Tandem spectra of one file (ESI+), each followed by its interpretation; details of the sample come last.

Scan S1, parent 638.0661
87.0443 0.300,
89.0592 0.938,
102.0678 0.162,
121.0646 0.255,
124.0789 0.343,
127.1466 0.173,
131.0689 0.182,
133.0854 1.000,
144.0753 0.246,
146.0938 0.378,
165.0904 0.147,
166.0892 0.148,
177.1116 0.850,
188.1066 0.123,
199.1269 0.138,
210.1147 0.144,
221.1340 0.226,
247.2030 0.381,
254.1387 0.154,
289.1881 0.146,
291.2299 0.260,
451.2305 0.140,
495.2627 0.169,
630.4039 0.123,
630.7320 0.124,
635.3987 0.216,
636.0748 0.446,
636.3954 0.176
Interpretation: By mass alone: 144.0753 C5H10N3O2+, 127.1466 C9H19+, 121.0646 C8H9O+, 89.0592 C4H9O2+, 87.0443 C4H7O2+. Often a marker: 89.0592 (polyethylene glycol unit); isomers are possible. Observed at 6.1 min.

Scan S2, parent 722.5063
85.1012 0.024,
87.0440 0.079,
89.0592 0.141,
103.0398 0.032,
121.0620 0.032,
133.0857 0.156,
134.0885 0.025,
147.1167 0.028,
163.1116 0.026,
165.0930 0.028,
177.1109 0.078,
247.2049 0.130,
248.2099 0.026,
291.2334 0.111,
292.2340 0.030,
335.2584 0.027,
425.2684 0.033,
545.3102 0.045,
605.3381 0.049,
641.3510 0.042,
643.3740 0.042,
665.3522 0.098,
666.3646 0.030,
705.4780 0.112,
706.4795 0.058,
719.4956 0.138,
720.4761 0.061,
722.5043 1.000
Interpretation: Tentatively CCCCCCCCCc1ccc(OCCOCCOCCOCCOCCOCCOCCOCCOCCOCCOCCO)cc1 (C37H68O12, [M+NH4]+). Observed at 6.4 min.

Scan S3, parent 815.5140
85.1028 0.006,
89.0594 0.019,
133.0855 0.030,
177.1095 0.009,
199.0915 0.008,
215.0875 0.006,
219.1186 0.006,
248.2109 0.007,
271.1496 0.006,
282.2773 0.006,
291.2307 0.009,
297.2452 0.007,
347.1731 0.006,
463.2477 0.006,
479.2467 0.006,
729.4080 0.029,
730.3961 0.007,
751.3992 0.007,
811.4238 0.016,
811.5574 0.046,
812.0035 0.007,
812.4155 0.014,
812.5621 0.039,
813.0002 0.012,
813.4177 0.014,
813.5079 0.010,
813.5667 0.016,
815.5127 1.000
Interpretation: Best ion formula, uncertain: C41H76NaO14+. This ion alone may not settle the call. Observed at 6.3 min.

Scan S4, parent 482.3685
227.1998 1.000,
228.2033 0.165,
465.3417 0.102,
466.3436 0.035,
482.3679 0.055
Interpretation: Likely CCCCCCCCCCCC(=O)OCCOCCOCCOCCOCCOCCO or a close isomer (C24H48O8, [M+NH4]+). Likely class: Fatty Acyls. Observed at 6.3 min.
Possible structures for C24H48O8 [M+NH4]+ (probability): CCCCCCCCCCCC(=O)OCCOCCOCCOCCOCCOCCO (77%); other (23%)
Annotated peaks: m/z 227.1998 C14H27O2+; m/z 465.3417 C24H49O8+ (loss of NH3); m/z 482.3679 C24H52NO8+ precursor

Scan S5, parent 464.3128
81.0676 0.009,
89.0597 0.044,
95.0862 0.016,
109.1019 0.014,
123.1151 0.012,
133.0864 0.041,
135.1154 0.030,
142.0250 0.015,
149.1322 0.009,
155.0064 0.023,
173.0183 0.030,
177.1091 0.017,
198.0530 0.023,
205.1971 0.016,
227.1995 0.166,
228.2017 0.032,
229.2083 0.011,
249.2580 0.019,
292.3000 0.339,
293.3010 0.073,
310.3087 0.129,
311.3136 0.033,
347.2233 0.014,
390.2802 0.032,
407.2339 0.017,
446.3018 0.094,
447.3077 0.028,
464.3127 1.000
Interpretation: Best ion formula, uncertain: C23H47NO6P+. Observed at 6.2 min.
Annotated peaks: m/z 135.1154 C10H15+; m/z 142.0250 C2H9NO4P+; m/z 227.1995 C14H27O2+; m/z 249.2580 C18H33+; m/z 292.3000 C20H38N+ (loss of C3H9O6P); m/z 310.3087 C20H40NO+ (loss of C3H7O5P); m/z 446.3018 C23H45NO5P+ (loss of H2O); m/z 464.3127 C23H47NO6P+ precursor

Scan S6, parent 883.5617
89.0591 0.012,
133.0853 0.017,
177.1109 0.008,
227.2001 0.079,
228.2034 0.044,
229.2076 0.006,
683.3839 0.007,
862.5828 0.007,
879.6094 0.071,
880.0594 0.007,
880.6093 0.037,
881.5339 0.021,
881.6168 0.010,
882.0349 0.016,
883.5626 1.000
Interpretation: Tentatively CCCCCCCCCCCC(=O)OCCOCCOCCOCCOCCOCCOCCOCCOCCOCCOCCOCCOCCOCCOCCO or a related isomer (C42H84O17, [M+Na]+). Observed at 6.2 min.

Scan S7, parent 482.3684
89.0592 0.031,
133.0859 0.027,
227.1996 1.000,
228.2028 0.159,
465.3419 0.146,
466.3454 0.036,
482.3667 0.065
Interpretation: Likely CCCCCCCCCCCC(=O)OCCOCCOCCOCCOCCOCCO or a close isomer (C24H48O8, [M+NH4]+). Likely class: Fatty Acyls. Observed at 6.3 min.
Possible structures for C24H48O8 [M+NH4]+ (probability): CCCCCCCCCCCC(=O)OCCOCCOCCOCCOCCOCCO (77%); other (23%)
Annotated peaks: m/z 227.1996 C14H27O2+; m/z 465.3419 C24H49O8+ (loss of NH3); m/z 482.3667 C24H52NO8+ precursor

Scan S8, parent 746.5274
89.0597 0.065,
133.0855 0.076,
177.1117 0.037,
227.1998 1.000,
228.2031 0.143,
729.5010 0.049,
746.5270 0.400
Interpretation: Likely CCCCCCCCCCCC(=O)OCCOCCOCCOCCOCCOCCOCCOCCOCCOCCOCCOCCO or a close isomer (C36H72O14, [M+NH4]+). Likely class: Fatty Acyls. Observed at 6.2 min.
Possible structures for C36H72O14 [M+NH4]+ (probability): CCCCCCCCCCCC(=O)OCCOCCOCCOCCOCCOCCOCCOCCOCCOCCOCCOCCO (72%); other (28%)
Annotated peaks: m/z 89.0597 C4H9O2+; m/z 133.0855 C6H13O3+; m/z 227.1998 C14H27O2+; m/z 746.5270 C36H76NO14+ precursor

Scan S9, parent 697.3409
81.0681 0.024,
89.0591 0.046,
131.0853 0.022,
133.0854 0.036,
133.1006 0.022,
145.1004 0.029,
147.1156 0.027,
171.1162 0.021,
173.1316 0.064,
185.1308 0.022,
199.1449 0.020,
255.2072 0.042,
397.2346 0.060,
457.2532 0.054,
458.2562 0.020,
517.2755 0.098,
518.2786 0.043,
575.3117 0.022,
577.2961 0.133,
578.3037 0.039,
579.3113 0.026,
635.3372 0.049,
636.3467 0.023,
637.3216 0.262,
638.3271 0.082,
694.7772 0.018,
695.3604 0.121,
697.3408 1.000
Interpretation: Best ion formula, uncertain: C33H54NaO14+. This scan alone may not settle the call. Observed at 6.1 min.
Annotated peaks: m/z 89.0591 C4H9O2+; m/z 131.0853 C10H11+; m/z 133.0854 C6H13O3+; m/z 133.1006 C10H13+; m/z 145.1004 C11H13+; m/z 147.1156 C11H15+; m/z 171.1162 C13H15+; m/z 173.1316 C13H17+; m/z 185.1308 C14H17+; m/z 397.2346 C23H34NaO4+; m/z 457.2532 C25H38NaO6+; m/z 517.2755 C27H42NaO8+ (loss of C6H12O6); m/z 635.3372 C32H52NaO11+ (loss of CH2O3); m/z 637.3216 C33H49O12+ (loss of H5NaO2); m/z 697.3408 C33H54NaO14+ precursor

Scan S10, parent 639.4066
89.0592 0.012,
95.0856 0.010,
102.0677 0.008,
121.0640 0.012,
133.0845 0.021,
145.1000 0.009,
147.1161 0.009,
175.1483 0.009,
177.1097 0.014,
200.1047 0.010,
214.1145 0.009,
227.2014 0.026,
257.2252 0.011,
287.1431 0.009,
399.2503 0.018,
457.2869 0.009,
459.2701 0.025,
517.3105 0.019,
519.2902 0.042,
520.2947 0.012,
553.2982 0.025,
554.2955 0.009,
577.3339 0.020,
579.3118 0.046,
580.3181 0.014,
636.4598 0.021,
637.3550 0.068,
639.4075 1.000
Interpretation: Best ion formula, uncertain: C33H60NaO10+. This scan alone may not settle the call. Observed at 6.4 min.

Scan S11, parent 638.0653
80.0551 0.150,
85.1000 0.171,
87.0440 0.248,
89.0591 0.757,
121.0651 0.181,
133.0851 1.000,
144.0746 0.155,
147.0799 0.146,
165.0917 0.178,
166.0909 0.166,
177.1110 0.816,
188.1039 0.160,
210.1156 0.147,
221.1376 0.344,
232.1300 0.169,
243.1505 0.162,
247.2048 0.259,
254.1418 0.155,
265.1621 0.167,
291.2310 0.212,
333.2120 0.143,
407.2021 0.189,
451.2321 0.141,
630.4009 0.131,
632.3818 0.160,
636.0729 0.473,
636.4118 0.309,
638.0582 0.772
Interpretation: By mass alone: 121.0651 C8H9O+, 89.0591 C4H9O2+, 87.0440 C4H7O2+, 85.1000 C6H13+. Often a marker: 89.0591 (polyethylene glycol unit); isomers are possible. Observed at 6.1 min.

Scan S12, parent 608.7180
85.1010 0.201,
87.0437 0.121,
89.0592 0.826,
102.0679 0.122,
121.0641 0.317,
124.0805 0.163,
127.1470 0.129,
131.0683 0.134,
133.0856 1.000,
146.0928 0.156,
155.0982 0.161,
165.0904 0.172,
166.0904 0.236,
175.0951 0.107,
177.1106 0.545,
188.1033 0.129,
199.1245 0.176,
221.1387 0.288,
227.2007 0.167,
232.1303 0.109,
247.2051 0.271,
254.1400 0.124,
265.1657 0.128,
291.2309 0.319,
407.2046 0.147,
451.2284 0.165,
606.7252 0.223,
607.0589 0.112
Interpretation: By mass alone: 133.0856 C6H13O3+, 127.1470 C9H19+, 89.0592 C4H9O2+, 87.0437 C4H7O2+, 85.1010 C6H13+. Often a marker: 133.0856 (polyethylene glycol unit), 89.0592 (polyethylene glycol unit); isomers are possible. Observed at 6.2 min.

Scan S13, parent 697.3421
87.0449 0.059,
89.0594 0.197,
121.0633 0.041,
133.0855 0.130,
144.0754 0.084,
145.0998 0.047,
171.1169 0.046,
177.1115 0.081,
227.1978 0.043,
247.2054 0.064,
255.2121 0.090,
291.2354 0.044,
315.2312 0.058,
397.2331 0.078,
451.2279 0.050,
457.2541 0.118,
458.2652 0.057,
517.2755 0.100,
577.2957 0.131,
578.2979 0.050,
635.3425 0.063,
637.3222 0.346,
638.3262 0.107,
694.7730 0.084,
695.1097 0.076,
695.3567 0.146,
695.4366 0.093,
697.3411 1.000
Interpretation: Best ion formula, uncertain: C33H54NaO14+. This scan alone may not settle the call. Observed at 6.1 min.
Annotated peaks: m/z 89.0594 C4H9O2+; m/z 121.0633 C8H9O+; m/z 133.0855 C6H13O3+; m/z 145.0998 C11H13+; m/z 171.1169 C13H15+; m/z 177.1115 C8H17O4+; m/z 247.2054 C17H27O+; m/z 315.2312 C21H31O2+; m/z 397.2331 C23H34NaO4+; m/z 457.2541 C25H38NaO6+; m/z 517.2755 C27H42NaO8+ (loss of C6H12O6); m/z 637.3222 C33H49O12+ (loss of H5NaO2); m/z 697.3411 C33H54NaO14+ precursor

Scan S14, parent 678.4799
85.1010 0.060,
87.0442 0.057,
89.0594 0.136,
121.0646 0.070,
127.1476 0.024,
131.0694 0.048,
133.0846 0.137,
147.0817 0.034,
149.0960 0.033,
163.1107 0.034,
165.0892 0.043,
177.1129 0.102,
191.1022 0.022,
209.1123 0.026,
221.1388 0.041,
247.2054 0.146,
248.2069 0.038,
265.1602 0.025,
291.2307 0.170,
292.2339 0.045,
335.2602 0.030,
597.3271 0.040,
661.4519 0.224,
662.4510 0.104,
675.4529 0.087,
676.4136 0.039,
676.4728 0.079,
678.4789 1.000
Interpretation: Best ion formula, uncertain: C35H68NO11+. Observed at 6.4 min.
Annotated peaks: m/z 85.1010 C6H13+; m/z 87.0442 C4H7O2+; m/z 89.0594 C4H9O2+; m/z 121.0646 C8H9O+; m/z 127.1476 C9H19+; m/z 131.0694 C6H11O3+; m/z 133.0846 C6H13O3+; m/z 149.0960 C10H13O+; m/z 163.1107 C11H15O+; m/z 165.0892 C10H13O2+; m/z 177.1129 C11H15NO+•; m/z 221.1388 C13H19NO2+•; m/z 247.2054 C17H27O+; m/z 291.2307 C19H31O2+; m/z 335.2602 C24H33N+•; m/z 661.4519 C35H65O11+ (loss of NH3)

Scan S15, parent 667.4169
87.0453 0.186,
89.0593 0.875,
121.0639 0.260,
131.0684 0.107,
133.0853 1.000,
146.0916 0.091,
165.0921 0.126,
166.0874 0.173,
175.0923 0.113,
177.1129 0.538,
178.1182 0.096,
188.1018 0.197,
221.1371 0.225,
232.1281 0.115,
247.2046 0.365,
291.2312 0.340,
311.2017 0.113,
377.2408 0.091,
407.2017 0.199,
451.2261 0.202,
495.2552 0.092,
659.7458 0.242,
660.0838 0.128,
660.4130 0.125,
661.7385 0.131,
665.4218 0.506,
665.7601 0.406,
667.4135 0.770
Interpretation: By mass alone: 89.0593 C4H9O2+. Often a marker: 89.0593 (polyethylene glycol unit); isomers are possible. Observed at 6.1 min.

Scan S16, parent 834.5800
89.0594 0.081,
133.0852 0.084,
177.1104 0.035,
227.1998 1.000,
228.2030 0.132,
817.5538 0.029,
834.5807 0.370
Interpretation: Likely CCCCCCCCCCCC(=O)OCCOCCOCCOCCOCCOCCOCCOCCOCCOCCOCCOCCOCCOCCO or a close isomer (C40H80O16, [M+NH4]+). Likely class: Fatty Acyls. Observed at 6.2 min.
Possible structures for C40H80O16 [M+NH4]+ (probability): CCCCCCCCCCCC(=O)OCCOCCOCCOCCOCCOCCOCCOCCOCCOCCOCCOCCOCCOCCO (76%); other (24%)
Annotated peaks: m/z 89.0594 C4H9O2+; m/z 133.0852 C6H13O3+; m/z 227.1998 C14H27O2+; m/z 834.5807 C40H84NO16+ precursor

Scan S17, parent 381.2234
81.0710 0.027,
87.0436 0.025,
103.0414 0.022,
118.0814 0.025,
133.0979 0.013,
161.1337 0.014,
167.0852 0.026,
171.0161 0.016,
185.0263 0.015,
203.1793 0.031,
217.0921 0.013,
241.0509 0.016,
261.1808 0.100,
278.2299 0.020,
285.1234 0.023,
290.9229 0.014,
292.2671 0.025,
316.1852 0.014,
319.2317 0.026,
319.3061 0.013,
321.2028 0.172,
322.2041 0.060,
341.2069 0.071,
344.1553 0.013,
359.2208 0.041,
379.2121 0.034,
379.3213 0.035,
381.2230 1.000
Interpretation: Best ion formula, uncertain: C19H34NaO6+. Observed at 6.1 min.

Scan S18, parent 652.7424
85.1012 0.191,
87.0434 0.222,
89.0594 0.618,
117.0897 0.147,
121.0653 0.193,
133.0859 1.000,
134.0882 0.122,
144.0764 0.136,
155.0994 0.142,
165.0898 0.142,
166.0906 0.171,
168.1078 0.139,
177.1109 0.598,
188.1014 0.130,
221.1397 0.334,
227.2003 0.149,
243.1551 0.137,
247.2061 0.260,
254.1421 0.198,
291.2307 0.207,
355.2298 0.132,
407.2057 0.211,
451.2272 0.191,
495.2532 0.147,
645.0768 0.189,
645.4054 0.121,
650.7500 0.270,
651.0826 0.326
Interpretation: By mass alone: 133.0859 C6H13O3+, 121.0653 C8H9O+, 89.0594 C4H9O2+, 87.0434 C4H7O2+, 85.1012 C6H13+. Often a marker: 133.0859 (polyethylene glycol unit), 89.0594 (polyethylene glycol unit); isomers are possible. Observed at 6.1 min.

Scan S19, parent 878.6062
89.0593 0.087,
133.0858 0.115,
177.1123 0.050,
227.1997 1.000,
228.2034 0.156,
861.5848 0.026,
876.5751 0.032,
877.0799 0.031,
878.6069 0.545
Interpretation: Likely CCCCCCCCCCCC(=O)OCCOCCOCCOCCOCCOCCOCCOCCOCCOCCOCCOCCOCCOCCOCCO or a close isomer (C42H84O17, [M+NH4]+). Likely class: Fatty Acyls. Observed at 6.2 min.
Possible structures for C42H84O17 [M+NH4]+ (probability): CCCCCCCCCCCC(=O)OCCOCCOCCOCCOCCOCCOCCOCCOCCOCCOCCOCCOCCOCCOCCO (76%); other (24%)
Annotated peaks: m/z 89.0593 C4H9O2+; m/z 133.0858 C6H13O3+; m/z 177.1123 C8H17O4+; m/z 227.1997 C14H27O2+; m/z 878.6069 C42H88NO17+ precursor

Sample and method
Species: Homo sapiens
MS platform: maXis
Study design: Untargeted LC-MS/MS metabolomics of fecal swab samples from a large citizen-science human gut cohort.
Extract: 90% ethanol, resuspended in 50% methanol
Material: feces
Clinical group: unhealthy (not otherwise specified)
Dataset: AmericanGut3K dataset
